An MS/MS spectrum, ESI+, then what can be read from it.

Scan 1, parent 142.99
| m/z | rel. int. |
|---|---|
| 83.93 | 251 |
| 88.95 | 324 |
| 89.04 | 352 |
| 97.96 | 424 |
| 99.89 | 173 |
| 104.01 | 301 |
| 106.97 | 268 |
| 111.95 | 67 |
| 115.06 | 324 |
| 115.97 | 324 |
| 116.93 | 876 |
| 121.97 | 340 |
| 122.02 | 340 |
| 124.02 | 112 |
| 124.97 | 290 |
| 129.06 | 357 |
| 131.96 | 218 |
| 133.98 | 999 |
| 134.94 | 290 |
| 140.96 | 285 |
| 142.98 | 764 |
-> Reads as inorganic or metal-containing ion. Confidence 0.65. Eluted at 1.5 min.

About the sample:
Organism: Homo sapiens
Instrument: maXis
Preparation in this study: Sputum extracted sequentially with ethyl acetate then methanol, dried, redissolved in methanol. Bruker maXis qTOF, water/acetonitrile gradient with 0.1% formic acid, positive mode data-dependent MS/MS.
Clinical group: cystic fibrosis
Material: sputum
Method: maXis qTOF, positive mode
Extract: ethyl acetate then methanol
Project: 4y longitudinal
